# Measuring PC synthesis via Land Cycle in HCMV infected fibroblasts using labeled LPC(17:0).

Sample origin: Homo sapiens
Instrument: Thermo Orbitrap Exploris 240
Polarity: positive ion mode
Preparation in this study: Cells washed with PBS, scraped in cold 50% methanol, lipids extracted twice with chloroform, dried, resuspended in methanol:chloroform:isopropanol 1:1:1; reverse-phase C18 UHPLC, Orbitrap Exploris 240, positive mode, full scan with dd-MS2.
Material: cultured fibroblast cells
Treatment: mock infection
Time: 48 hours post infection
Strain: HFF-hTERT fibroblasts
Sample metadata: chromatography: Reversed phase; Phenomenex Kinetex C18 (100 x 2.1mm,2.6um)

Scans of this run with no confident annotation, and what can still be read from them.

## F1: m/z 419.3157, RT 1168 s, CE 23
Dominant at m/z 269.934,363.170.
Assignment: Best ion formula, uncertain: C26H43O4+. A better scan would help confirm this. The spectrum may be mixed.

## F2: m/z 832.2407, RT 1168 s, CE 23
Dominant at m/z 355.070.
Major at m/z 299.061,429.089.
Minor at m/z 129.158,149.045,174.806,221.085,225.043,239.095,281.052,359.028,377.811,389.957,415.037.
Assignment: Reads as siloxane background ion.

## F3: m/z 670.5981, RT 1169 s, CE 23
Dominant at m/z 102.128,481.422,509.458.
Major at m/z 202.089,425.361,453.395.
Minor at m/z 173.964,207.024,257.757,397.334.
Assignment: Ion formula C40H80NO6+; adduct and structure open.

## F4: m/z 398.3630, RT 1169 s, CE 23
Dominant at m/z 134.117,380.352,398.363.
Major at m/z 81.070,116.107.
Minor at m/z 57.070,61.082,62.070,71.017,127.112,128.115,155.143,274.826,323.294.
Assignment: A weak lead: FA 18:1 amide of diisopropanolamine, C24H47NO3, [M+H]+.
Annotated peaks: 57.070 C4H9+ | 81.070 C6H9+ | 116.107 C6H14NO+ | 127.112 C8H15O+ | 134.117 C6H16NO2+ | 155.143 C10H19O+ | 323.294 C21H39O2+ | 380.352 C24H46NO2+ | 398.363 precursor

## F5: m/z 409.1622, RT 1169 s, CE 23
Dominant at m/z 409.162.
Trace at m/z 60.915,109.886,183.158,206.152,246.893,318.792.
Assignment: Ion formula C22H26NaO6+; adduct and structure open. This ion alone may not settle the call.

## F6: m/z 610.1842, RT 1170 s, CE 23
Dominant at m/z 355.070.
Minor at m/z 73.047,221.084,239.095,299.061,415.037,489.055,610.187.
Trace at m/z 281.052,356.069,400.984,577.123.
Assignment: Reads as siloxane background ion.

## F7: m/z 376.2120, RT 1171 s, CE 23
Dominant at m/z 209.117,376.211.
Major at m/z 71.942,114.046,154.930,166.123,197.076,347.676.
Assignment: Ion formula C21H30NO5+; adduct and structure open. A better scan would help confirm this.
Possible structures for C21H26O5 [M+NH4]+ (probability): Bisphenol A (2,3-dihydroxypropyl) glycidyl ether, CC(C)(c1ccc(OCC(O)CO)cc1)c1ccc(OCC2CO2)cc1 0.30 | not listed 0.70
Annotated peaks: 114.046 C9H6+• | 166.123 C10H16NO+ | 209.117 C12H17O3+ | 376.211 precursor

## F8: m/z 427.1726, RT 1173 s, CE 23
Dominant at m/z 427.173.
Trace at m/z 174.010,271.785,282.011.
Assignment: Best ion formula, uncertain: C22H28NaO7+. This ion alone may not settle the call.

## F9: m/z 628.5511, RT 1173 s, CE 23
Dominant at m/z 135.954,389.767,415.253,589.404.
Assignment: Best ion formula, uncertain: C37H74NO6+. A better scan would help confirm this. Much of the strong signal is not assigned to this ion.

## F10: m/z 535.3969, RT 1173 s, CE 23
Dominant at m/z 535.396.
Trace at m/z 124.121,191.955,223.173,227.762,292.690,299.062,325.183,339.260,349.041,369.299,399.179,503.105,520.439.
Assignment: Best ion formula, uncertain: C30H56NaO6+. This ion alone may not settle the call.

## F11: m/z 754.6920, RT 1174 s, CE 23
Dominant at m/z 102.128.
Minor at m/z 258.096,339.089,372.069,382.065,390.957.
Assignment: Best ion formula, uncertain: C46H92NO6+.

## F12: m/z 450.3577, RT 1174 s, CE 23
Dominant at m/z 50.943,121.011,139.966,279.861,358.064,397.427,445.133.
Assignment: Best ion formula, uncertain: C27H48NO4+. A better scan would help confirm this. Much of the strong signal is not assigned to this ion.

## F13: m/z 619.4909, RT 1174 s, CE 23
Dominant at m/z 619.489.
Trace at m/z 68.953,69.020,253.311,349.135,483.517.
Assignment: Best ion formula, uncertain: C36H68NaO6+. This ion alone may not settle the call.

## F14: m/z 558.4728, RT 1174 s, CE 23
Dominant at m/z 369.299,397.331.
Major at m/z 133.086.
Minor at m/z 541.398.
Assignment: Best ion formula, uncertain: C32H64NO6+.
Annotated peaks: 369.299 C22H41O4+ | 397.331 C24H45O4+

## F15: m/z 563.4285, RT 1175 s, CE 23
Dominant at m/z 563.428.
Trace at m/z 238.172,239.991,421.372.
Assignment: Best ion formula, uncertain: C32H60NaO6+. A better scan would help confirm this.

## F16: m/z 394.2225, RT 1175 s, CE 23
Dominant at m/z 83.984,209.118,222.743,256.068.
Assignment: Best ion formula, uncertain: C21H32NO6+. This ion alone may not settle the call.
Annotated peaks: 83.984 C3O3+• | 209.118 C12H17O3+

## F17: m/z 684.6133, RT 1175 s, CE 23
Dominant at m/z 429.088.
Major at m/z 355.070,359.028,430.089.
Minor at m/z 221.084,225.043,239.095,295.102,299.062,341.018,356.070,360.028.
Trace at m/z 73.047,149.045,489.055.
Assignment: Reads as siloxane background ion. The spectrum may be mixed.

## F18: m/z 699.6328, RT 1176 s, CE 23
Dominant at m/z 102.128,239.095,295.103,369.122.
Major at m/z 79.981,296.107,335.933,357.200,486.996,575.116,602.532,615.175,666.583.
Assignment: Best ion formula, uncertain: C42H84NO6+. What was isolated is the M+1 isotope of that ion.

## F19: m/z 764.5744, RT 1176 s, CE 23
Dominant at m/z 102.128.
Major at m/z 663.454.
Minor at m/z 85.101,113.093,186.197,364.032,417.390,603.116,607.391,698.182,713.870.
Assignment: Not annotated.

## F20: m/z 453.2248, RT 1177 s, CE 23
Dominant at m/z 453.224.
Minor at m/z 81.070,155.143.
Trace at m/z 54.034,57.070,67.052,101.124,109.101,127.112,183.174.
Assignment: Best ion formula, uncertain: C25H34NaO6+. This ion alone may not settle the call.
Annotated peaks: 57.070 C4H9+ | 81.070 C6H9+ | 109.101 C8H13+ | 127.112 C8H15O+ | 155.143 C10H19O+ | 183.174 C12H23O+ | 453.224 precursor

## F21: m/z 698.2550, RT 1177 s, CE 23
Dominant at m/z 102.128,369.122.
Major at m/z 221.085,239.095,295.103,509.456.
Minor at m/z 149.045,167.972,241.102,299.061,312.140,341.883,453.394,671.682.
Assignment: Not annotated. The spectrum may be mixed.

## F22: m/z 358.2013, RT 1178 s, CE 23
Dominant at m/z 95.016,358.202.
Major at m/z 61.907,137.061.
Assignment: Best ion formula, uncertain: C21H28NO4+. A better scan would help confirm this.

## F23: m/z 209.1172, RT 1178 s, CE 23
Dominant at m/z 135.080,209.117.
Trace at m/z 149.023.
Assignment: Likely formula C12H16O3 ([M+H]+, ion C12H17O3+).
Annotated peaks: 135.080 C9H11O+ | 209.117 precursor

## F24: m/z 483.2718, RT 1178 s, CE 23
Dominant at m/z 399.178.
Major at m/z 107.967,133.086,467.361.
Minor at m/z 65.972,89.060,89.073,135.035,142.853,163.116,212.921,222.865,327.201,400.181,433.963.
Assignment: Unassigned.

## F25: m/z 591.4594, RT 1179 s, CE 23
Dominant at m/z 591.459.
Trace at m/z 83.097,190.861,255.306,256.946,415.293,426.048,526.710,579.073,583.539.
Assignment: Best ion formula, uncertain: C34H64NaO6+. A better scan would help confirm this.
